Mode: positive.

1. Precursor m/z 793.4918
strong (>30%): 120.965 337.271 [C21H37O3+] 457.229 [C21H39NaO7P+]
medium (5-30%): 184.072 [C9H12O4+•] 195.001 [C3H9NaO6P+] 359.253 [C21H36NaO3+] 439.209
weak (<5%): 95.085 434.233
ID: Ion C42H75NaO10P+, likely [M+Na]+ of C42H75O10P; structure open. Observed at 35.4 min.

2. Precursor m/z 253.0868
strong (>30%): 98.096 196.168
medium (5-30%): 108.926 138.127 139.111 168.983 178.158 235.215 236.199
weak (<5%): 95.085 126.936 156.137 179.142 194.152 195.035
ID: By mass alone: 139.111 C9H15O+. Observed at 36.3 min.

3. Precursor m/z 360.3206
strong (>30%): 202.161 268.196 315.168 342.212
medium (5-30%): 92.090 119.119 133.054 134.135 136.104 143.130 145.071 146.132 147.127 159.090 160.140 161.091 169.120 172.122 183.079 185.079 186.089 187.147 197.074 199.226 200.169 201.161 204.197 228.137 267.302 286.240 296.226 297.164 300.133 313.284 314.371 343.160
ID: Ion formula C22H43NNaO+; adduct and structure open. This ion alone may not settle the call. Observed at 36.5 min.

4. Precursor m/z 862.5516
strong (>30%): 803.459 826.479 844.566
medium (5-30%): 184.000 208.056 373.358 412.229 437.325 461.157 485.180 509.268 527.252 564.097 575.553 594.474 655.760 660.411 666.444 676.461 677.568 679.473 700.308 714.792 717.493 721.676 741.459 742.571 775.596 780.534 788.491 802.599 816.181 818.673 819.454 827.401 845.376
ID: Tentative composition C48H81NO10P+. Some main peaks are unassigned, so the spectrum may be mixed. Observed at 36.3 min.

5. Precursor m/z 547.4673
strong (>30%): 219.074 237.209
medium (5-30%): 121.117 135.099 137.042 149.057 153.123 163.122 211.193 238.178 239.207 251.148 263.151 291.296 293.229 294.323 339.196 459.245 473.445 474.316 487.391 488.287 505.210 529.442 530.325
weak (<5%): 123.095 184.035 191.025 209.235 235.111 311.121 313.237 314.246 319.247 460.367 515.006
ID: Ion formula C35H63O4+; adduct and structure open. This scan alone may not settle the call. Some main peaks are unassigned, so the spectrum may be mixed. Observed at 35.6 min.

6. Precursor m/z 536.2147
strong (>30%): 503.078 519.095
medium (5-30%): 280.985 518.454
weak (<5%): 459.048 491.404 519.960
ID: Reads as siloxane background ion. This scan alone may not settle the call. Observed at 36.4 min.

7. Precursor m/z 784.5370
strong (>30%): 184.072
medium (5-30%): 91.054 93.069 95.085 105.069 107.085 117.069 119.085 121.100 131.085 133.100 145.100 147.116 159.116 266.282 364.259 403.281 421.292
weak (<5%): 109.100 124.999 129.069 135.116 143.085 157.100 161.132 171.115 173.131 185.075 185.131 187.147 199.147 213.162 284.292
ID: By mass alone: 159.116 C12H15+, 147.116 C11H15+, 145.100 C11H13+, 133.100 C10H13+, 131.085 C10H11+, 121.100 C9H13+, 119.085 C9H11+, 117.069 C9H9+, 107.085 C8H11+, 105.069 C8H9+, 95.085 C7H11+, 93.069 C7H9+, 91.054 C7H7+. Observed at 36.0 min.

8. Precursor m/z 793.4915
strong (>30%): 120.965 337.271 [C21H37O3+] 457.229 [C21H39NaO7P+]
medium (5-30%): 184.072 195.001 [C3H9NaO6P+] 359.253 [C21H36NaO3+] 439.212
weak (<5%): 95.085 434.233
ID: Ion C42H75NaO10P+, likely [M+Na]+ of C42H75O10P; structure open. Class: Glycerophospholipids. Observed at 36.4 min.

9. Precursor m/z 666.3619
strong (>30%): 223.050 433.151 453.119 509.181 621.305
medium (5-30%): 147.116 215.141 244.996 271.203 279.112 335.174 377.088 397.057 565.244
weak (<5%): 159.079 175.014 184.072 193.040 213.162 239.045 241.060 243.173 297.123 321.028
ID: Precursor loses C2H7N to 621.305. By mass alone: 147.116 C11H15+. Observed at 36.6 min.

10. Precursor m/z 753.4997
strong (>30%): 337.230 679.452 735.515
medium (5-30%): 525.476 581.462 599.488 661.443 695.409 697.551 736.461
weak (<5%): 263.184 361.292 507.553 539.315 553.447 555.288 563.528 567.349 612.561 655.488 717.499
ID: Tentative composition C42H74O9P+. This ion alone may not settle the call. Some main peaks are unassigned, so the spectrum may be mixed. Observed at 36.3 min.

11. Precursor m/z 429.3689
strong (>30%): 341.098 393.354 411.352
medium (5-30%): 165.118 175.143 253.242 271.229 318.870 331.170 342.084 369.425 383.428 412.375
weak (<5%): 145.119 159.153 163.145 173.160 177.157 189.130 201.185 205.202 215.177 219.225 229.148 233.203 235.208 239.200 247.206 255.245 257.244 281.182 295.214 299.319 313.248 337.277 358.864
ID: Tentative composition C29H49O2+. Observed at 35.3 min.

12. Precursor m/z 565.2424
strong (>30%): 215.141 [C15H19O+] 223.050 [C11H12O3P+] 271.203 [C19H27O+] 279.112 [C15H20O3P+] 453.120 [C21H27O7P2+ loss of C8H16] 509.181 [C25H35O7P2+ loss of C4H8] 565.244 [precursor]
medium (5-30%): 159.079 [C11H11O+] 193.040 213.162 [C16H21+] 241.060 [C11H14O4P+] 243.172 [C17H23O+] 297.122 335.174 [C19H28O3P+] 377.089 [C15H23O7P2+ loss of C14H20] 397.056 [C17H19O7P2+ loss of C12H24]
weak (<5%): 166.983 175.014 [C6H8O4P+] 187.110 197.132 205.039 216.764 239.041 267.112 295.146 305.161 321.028
ID: Tentative composition C29H43O7P2+. Observed at 35.9 min.

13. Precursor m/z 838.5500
strong (>30%): 653.539 779.559
medium (5-30%): 184.046 463.123 483.216 485.267 621.587 764.603 820.541 [C46H79NO9P+ loss of H2O]
weak (<5%): 620.411 622.523 654.529 697.644 740.639 765.502 780.601 794.739 821.600
ID: Likely the lipid PS 40:5 (C46H80NO10P, [M+H]+). Observed at 36.6 min.

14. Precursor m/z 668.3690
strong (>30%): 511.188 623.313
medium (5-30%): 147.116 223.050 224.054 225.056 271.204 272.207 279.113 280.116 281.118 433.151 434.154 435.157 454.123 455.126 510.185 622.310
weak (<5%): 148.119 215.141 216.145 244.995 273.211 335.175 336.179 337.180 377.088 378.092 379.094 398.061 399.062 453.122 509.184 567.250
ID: Precursor loses C2H7N to 623.313. By mass alone: 147.116 C11H15+. Observed at 35.6 min.

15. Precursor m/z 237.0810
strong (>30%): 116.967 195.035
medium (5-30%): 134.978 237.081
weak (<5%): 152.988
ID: Probably not a sample metabolite as such: calcium adduct ion, CaC8H21O3S+. Observed at 35.3 min.

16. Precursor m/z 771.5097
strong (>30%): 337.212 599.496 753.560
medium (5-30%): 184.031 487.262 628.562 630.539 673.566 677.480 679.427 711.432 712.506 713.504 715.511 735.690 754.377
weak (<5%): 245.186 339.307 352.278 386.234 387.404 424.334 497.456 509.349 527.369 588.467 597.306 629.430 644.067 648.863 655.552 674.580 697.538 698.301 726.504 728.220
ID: Tentative composition C42H76O10P+. Observed at 35.1 min.

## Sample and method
Sample origin: Mus musculus
Run details: material: lung; strain: C57BL/6J; method: LC-MS/MS lipidomics, HSS T3 column, Velos Orbitrap, positive mode
Data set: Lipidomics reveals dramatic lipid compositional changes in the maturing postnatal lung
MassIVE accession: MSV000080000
